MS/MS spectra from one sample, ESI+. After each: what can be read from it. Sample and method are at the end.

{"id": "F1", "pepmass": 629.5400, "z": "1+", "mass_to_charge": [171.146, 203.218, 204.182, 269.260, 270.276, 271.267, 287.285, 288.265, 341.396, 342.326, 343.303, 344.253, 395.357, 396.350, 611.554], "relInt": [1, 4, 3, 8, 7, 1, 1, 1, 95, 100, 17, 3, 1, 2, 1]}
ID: Tentative composition C41H71O4+. The selected precursor is its M+2 isotope peak. Retention 17.0 min.

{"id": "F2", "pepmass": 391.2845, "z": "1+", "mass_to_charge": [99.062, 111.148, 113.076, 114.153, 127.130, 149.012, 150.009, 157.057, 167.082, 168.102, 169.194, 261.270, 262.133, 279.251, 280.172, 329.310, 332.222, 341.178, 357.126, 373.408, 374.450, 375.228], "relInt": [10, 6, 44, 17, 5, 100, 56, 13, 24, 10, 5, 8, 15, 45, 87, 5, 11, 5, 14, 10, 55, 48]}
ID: Ion formula C24H39O4+; adduct and structure open. This scan alone may not settle the call. Much of the strong signal is not assigned to this ion. Retention 16.5 min.

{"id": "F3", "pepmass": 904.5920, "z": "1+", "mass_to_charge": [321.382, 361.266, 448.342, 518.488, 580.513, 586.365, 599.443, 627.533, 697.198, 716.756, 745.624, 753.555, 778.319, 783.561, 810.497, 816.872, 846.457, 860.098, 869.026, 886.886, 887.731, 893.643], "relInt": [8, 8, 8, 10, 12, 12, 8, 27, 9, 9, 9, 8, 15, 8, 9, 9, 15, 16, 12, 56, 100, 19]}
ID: Tentative composition C47H87NO13P+. Much of the strong signal is not assigned to this ion. Retention 17.1 min.

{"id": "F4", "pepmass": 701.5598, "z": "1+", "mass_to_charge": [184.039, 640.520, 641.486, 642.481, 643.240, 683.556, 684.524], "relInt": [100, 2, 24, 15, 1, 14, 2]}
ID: Tentative composition C39H78N2O6P+. This scan alone may not settle the call. Retention 16.8 min.
Peak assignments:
  184.039 C11H6NO2+

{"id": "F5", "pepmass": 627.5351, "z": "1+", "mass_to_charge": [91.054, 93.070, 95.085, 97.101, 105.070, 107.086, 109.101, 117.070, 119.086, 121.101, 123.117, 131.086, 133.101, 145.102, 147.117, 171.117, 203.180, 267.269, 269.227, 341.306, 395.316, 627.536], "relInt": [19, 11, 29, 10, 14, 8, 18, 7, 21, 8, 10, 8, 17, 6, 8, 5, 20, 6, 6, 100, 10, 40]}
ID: Tentative composition C41H71O4+. Retention 16.9 min.
Peak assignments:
  91.054 C7H7+
  93.070 C7H9+
  95.085 C7H11+
  97.101 C7H13+
  105.070 C8H9+
  107.086 C8H11+
  109.101 C8H13+
  117.070 C9H9+
  119.086 C9H11+
  121.101 C9H13+
  123.117 C9H15+
  131.086 C10H11+
  133.101 C10H13+
  145.102 C11H13+
  147.117 C11H15+
  171.117 C13H15+
  203.180 C15H23+
  267.269 C18H35O+
  269.227 C20H29+
  341.306 C21H41O3+
  395.316 C24H43O4+
  627.536 C41H71O4+ precursor

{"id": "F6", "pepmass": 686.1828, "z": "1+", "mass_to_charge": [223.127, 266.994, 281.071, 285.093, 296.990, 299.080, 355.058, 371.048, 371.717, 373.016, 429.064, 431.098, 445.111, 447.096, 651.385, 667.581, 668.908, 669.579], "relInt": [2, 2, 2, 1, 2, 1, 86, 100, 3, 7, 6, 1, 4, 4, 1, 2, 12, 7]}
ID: Likely siloxane background ion. This scan alone may not settle the call. Retention 16.2 min.

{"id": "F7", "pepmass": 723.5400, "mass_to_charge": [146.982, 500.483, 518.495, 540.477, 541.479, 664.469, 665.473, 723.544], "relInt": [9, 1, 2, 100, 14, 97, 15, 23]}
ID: Tentatively the lipid SM 34:2;O2 (C39H77N2O6P, [M+Na]+). Retention 16.3 min.
Peak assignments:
  146.982 C2H5NaO4P+
  664.469 C36H68NNaO6P+ (C3H9N lost)
  723.544 C39H77N2NaO6P+ precursor

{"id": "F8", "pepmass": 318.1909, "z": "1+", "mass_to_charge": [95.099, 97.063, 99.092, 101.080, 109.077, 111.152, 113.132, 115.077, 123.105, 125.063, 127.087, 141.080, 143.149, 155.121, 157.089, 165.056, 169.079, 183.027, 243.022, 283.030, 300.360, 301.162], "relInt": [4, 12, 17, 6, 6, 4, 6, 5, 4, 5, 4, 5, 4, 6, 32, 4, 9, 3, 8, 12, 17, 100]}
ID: Ion formula C15H28NO6+; adduct and structure open. This scan alone may not settle the call. Retention 15.7 min.

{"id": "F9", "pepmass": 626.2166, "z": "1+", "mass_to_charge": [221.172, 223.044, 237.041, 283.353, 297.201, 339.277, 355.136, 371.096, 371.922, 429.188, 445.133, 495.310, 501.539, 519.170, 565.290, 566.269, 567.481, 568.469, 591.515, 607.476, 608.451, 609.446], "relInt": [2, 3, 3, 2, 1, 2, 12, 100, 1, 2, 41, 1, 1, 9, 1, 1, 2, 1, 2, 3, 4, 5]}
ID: Likely siloxane background ion. This scan alone may not settle the call. Retention 16.3 min.

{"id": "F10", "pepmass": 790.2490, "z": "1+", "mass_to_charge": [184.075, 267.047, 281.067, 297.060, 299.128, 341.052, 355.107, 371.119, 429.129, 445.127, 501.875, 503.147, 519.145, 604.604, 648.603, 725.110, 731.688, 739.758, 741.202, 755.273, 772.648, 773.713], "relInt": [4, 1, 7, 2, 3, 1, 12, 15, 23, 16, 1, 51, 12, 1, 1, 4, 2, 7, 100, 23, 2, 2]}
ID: Likely siloxane background ion. This scan alone may not settle the call. Retention 17.2 min.

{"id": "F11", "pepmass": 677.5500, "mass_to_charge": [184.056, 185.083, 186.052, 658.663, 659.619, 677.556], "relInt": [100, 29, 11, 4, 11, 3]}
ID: Likely inorganic or metal-containing ion. This scan alone may not settle the call. Retention 15.9 min.

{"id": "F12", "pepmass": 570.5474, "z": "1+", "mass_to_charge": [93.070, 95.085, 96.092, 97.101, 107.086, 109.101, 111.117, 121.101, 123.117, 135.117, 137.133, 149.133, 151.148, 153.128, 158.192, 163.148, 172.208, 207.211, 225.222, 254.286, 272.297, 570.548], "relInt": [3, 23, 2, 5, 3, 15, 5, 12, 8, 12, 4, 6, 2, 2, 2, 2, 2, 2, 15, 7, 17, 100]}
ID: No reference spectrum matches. No formula scored well. Fragments with one fitting formula: 163.148 C12H19+, 153.128 C10H17O+, 151.148 C11H19+, 149.133 C11H17+, 137.133 C10H17+, 135.117 C10H15+, 123.117 C9H15+, 121.101 C9H13+, 111.117 C8H15+, 109.101 C8H13+, 107.086 C8H11+, 97.101 C7H13+, 95.085 C7H11+, 93.070 C7H9+. Retention 15.9 min.

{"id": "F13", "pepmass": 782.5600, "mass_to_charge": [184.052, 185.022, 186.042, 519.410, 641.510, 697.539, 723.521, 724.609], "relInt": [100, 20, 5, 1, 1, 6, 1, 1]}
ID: Tentatively the lipid PC 36:5 (C44H78NO8P, [M+H]+). The selected precursor is its M+2 isotope peak. Retention 16.2 min.

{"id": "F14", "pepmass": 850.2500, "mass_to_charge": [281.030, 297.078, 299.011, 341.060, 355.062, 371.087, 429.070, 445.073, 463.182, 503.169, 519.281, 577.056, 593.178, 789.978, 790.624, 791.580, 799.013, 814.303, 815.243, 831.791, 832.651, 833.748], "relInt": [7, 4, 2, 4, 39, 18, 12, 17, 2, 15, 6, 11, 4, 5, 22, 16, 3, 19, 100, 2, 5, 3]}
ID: Likely siloxane background ion. This scan alone may not settle the call. Retention 15.8 min.

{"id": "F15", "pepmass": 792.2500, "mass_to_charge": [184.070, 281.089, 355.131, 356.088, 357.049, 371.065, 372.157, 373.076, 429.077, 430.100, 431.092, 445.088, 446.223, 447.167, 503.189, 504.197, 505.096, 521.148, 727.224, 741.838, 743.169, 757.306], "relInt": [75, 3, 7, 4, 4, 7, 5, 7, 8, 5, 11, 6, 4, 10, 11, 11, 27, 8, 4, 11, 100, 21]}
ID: Likely siloxane background ion. This scan alone may not settle the call. Retention 17.2 min.

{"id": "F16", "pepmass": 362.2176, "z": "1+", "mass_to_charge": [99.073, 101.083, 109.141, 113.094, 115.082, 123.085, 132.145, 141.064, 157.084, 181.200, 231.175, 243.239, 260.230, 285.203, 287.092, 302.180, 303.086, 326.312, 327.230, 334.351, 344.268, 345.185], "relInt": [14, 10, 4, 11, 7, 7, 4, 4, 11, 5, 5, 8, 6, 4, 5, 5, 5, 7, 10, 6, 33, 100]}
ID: Ion formula C17H32NO7+; adduct and structure open. This scan alone may not settle the call. Retention 16.3 min.

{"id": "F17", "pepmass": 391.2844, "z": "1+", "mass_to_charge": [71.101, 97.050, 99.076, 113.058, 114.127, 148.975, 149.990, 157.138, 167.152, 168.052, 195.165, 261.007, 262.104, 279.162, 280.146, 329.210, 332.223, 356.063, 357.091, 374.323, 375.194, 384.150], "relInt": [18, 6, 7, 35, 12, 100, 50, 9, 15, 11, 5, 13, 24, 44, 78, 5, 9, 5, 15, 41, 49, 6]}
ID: Tentative composition C24H39O4+. This scan alone may not settle the call. Much of the strong signal is not assigned to this ion. Retention 15.7 min.

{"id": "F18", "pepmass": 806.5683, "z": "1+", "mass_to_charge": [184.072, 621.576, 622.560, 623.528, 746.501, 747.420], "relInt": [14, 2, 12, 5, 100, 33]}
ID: Tentative composition C46H81NO8P+. This scan alone may not settle the call. Much of the strong signal is not assigned to this ion. Retention 17.6 min.

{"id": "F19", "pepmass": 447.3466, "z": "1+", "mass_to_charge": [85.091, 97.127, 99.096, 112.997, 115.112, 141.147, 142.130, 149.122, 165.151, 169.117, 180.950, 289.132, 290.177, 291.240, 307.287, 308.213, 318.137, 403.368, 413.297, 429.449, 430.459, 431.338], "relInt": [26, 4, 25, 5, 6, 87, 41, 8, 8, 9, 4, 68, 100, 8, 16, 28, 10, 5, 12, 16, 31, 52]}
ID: Tentative composition C28H47O4+. This scan alone may not settle the call. Much of the strong signal is not assigned to this ion. Retention 16.0 min.

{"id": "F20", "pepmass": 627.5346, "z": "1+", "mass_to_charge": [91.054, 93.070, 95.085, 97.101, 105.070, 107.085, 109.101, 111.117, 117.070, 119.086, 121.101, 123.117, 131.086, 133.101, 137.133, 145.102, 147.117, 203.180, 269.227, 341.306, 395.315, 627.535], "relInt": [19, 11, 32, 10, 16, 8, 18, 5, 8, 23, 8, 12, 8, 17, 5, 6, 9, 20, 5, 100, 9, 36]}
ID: Tentative composition C41H71O4+. Retention 17.2 min.
Peak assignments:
  91.054 C7H7+
  93.070 C7H9+
  95.085 C7H11+
  97.101 C7H13+
  105.070 C8H9+
  107.085 C8H11+
  109.101 C8H13+
  111.117 C8H15+
  117.070 C9H9+
  119.086 C9H11+
  121.101 C9H13+
  123.117 C9H15+
  131.086 C10H11+
  133.101 C10H13+
  137.133 C10H17+
  145.102 C11H13+
  147.117 C11H15+
  203.180 C15H23+
  269.227 C20H29+
  341.306 C21H41O3+
  395.315 C24H43O4+
  627.535 C41H71O4+ precursor

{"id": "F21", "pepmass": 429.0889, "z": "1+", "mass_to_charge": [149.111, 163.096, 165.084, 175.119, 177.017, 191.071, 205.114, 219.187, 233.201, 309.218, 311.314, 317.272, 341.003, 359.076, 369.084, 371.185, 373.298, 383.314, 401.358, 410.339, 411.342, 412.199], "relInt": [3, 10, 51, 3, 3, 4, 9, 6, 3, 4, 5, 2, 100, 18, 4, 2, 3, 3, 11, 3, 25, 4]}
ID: Likely siloxane background ion. This scan alone may not settle the call. Retention 16.6 min.

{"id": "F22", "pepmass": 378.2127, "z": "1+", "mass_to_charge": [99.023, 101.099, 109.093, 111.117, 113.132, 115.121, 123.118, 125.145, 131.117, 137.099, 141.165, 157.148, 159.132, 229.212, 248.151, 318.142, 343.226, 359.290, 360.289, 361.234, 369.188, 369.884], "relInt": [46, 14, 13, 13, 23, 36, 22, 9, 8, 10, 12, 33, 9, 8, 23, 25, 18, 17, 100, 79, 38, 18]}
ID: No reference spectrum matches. No formula scored well. Fragments with one fitting formula: 113.132 C8H17+, 111.117 C8H15+. Retention 16.3 min.

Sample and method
Source: Homo sapiens
Instrument: LTQ Velos ETD
Study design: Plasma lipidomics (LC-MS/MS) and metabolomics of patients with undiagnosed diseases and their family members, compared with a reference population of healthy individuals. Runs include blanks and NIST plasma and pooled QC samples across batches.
Material: blood plasma
Method: LC-MS/MS lipidomics, positive mode
Dataset: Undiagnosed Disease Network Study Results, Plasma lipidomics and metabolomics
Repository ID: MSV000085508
